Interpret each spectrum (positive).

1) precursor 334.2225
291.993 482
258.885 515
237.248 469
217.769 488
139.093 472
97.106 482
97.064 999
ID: Ion formula probably C16H32NO6+. A better scan would help confirm this. Much of the strong signal is not assigned to this ion. The spectrum may be mixed. Elutes at 10.4 min. Collision energy 30.

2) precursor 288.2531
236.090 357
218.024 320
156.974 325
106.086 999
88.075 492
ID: Tentatively Lauryl diethanolamide, CCCCCCCCCCCC(=O)N(CCO)CCO or a related isomer (C16H33NO3, [M+H]+). The spectrum may be mixed. Elutes at 10.4 min. Collision energy 30.
Chance of each structure for C16H33NO3 [M+H]+: Lauryl diethanolamide, CCCCCCCCCCCC(=O)N(CCO)CCO 0.43; something else 0.57
Peaks: m/z 106.086 C4H12NO2+; m/z 88.075 C4H10NO+

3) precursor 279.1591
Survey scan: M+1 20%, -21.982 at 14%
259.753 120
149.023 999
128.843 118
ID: Likely formula C16H22O4 ([M+H]+, ion C16H23O4+). Class: Benzene and substituted derivatives. Elutes at 10.3 min. Collision energy 30.
Chance of each structure for C16H22O4 [M+H]+: Dibutyl phthalate, CCCCOC(=O)c1ccccc1C(=O)OCCCC 0.34; Octyl hydrogen phthalate, CCCCCCCCOC(=O)c1ccccc1C(=O)O 0.05; Diisobutyl phthalate, CC(C)COC(=O)c1ccccc1C(=O)OCC(C)C 0.05; something else 0.56
Peaks: m/z 149.023 C8H5O3+

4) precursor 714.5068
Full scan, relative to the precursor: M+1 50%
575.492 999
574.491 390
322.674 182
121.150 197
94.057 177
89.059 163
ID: Ion formula probably C39H73NO8P+. Elutes at 10.4 min. Collision energy 30.

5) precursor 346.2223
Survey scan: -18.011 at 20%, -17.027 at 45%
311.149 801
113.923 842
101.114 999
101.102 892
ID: Ion formula probably C17H32NO6+. A better scan would help confirm this. Much of the strong signal is not assigned to this ion. Elutes at 10.4 min. Collision energy 30.

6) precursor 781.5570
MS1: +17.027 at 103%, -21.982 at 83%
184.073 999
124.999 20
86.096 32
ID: Tentatively PE-NMe2(15:0/22:5(7Z,10Z,13Z,16Z,19Z)), CCC=CCC=CCC=CCC=CCC=CCCCCCC(=O)OC(COC(=O)CCCCCCCCCCCCCC)COP(=O)(O)OCCN(C)C or a related isomer (C44H78NO8P, [M+H]+). Class: Glycerophospholipids. The selected precursor is its M+1 isotope peak. Elutes at 10.4 min. Collision energy 30.

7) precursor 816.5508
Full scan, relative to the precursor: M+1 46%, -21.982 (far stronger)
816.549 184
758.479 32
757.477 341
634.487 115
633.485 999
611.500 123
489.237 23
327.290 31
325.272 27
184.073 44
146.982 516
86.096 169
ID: Likely formula C45H80NO8P ([M+Na]+, ion C45H80NNaO8P+). Class: Glycerophospholipids. Elutes at 10.3 min. Collision energy 30.
Peaks: m/z 816.549 precursor; m/z 757.477 C42H71NaO8P+ loss of C3H9N; m/z 146.982 C2H5NaO4P+; m/z 86.096 C5H12N+

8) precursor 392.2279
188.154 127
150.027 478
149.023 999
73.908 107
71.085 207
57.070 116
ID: Likely formula C18H30O8 ([M+NH4]+, ion C18H34NO8+). The call may need more than this one scan. The spectrum may be mixed. Elutes at 10.4 min. Collision energy 30.
Chance of each structure for C18H30O8 [M+NH4]+: CC(C)(COC(=O)CCCCCCCC(=O)O)COC(=O)CCC(=O)O (in silico) 0.12; something else 0.88
Peaks: m/z 149.023 C8H5O3+; m/z 71.085 C5H11+; m/z 57.070 C4H9+

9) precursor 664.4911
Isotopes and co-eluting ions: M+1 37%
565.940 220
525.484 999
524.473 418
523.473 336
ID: Ion formula C35H71NO8P+; adduct and structure open. A better scan would help confirm this. Elutes at 10.4 min. Collision energy 30.

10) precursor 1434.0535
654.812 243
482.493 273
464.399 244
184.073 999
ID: A weak lead: PC 30:0, C38H76NO8P, [2M+Na]+. Another ion of the same compound would help confirm this. Elutes at 10.4 min. Collision energy 30.
Peaks: m/z 482.493 C31H64NO2+

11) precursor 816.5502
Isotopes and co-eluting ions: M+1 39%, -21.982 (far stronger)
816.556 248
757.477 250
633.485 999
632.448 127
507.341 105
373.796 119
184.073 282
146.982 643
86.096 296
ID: Likely formula C45H80NO8P ([M+Na]+, ion C45H80NNaO8P+). Class: Glycerophospholipids. Elutes at 10.4 min. Collision energy 30.
Peaks: m/z 816.556 precursor; m/z 757.477 C42H71NaO8P+ loss of C3H9N; m/z 507.341 C24H53NaO7P+; m/z 146.982 C2H5NaO4P+; m/z 86.096 C5H12N+

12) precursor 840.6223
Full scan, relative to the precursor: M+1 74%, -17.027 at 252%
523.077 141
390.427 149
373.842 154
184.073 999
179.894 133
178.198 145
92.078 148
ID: Ion formula probably C46H87N3O8P+. Another ion of the same compound would help confirm this. Elutes at 10.4 min. Collision energy 30.
Peaks: m/z 184.073 C5H15NO4P+

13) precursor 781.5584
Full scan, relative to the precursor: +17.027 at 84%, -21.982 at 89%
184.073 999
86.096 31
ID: A weak lead: PC 36:5, C44H78NO8P, [M+H]+. The selected precursor is its M+1 isotope peak. Elutes at 10.3 min. Collision energy 30.

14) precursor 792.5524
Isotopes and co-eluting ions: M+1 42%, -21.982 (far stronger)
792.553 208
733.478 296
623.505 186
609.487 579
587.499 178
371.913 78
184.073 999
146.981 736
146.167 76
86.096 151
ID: Ion formula probably C43H80NNaO8P+. Elutes at 10.4 min. Collision energy 30.
Peaks: m/z 792.553 precursor; m/z 733.478 C40H71NaO8P+ loss of C3H9N; m/z 609.487 C40H65O4+; m/z 587.499 C36H68NaO4+; m/z 146.981 C2H5NaO4P+; m/z 86.096 C5H12N+

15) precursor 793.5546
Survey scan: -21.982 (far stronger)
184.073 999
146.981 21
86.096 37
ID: Ion formula probably C45H79NO8P+. The selected precursor is its M+1 isotope peak. Elutes at 10.3 min. Collision energy 30.

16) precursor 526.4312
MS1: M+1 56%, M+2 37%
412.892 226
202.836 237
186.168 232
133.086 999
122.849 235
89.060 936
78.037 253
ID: Ion formula probably C27H60NO8+. Elutes at 10.3 min. Collision energy 30.
Chance of each structure for C27H56O8 [M+NH4]+: CCCCCCCCCCCCCOCCOCCOCCOCCOCCOCCOCCO 0.11; something else 0.89

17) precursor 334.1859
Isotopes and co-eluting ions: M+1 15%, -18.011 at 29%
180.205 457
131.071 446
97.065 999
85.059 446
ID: Likely formula C15H24O7 ([M+NH4]+, ion C15H28NO7+). A better scan would help confirm this. Elutes at 10.4 min. Collision energy 30.
Peaks: m/z 131.071 C6H11O3+; m/z 97.065 C6H9O+

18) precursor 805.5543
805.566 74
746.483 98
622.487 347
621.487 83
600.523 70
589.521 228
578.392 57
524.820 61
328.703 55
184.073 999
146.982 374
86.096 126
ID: Ion formula C44H80NNaO8P+; adduct and structure open. Class: Glycerophospholipids. The selected precursor is its M+1 isotope peak. The spectrum may be mixed. Elutes at 10.4 min. Collision energy 30.

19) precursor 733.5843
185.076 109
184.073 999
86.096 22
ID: A weak lead: SM 35:1;O3, C40H81N2O7P, [M+H]+. The spectrum may be mixed. Elutes at 10.4 min. Collision energy 30.
Peaks: m/z 184.073 C5H15NO4P+

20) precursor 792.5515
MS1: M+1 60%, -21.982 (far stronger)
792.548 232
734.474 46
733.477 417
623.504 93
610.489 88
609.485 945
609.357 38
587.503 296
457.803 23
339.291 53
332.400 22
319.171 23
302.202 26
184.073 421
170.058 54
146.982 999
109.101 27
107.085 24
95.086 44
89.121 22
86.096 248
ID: Ion formula probably C43H80NNaO8P+. Elutes at 10.3 min. Collision energy 30.
Peaks: m/z 792.548 precursor; m/z 733.477 C40H71NaO8P+ loss of C3H9N; m/z 623.504 C41H67O4+; m/z 587.503 C38H67O4+; m/z 146.982 C2H5NaO4P+; m/z 95.086 C7H11+; m/z 86.096 C5H12N+

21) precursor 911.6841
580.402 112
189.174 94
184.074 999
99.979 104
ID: A weak lead: PS O-45:5, C51H92NO9P, [M+NH4]+. Elutes at 10.3 min. Collision energy 30.
Peaks: m/z 184.074 C5H15NO4P+; m/z 99.979 C3O4+•

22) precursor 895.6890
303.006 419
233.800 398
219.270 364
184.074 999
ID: Ion formula probably C51H96N2O8P+. Elutes at 10.3 min. Collision energy 30.

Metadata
Source: Caenorhabditis elegans
Mass spectrometer: Thermo Orbitrap ID-X Tribrid
Study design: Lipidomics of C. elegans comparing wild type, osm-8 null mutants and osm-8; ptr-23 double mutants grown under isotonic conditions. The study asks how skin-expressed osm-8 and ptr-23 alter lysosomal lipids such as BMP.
Genotype: wild type
Medium: NGM plates with OP50, 51 mM NaCl
Time: day 1 adult
Material: whole worms (day 1 adults)
Method: positive mode lipidomics, C18
Dataset: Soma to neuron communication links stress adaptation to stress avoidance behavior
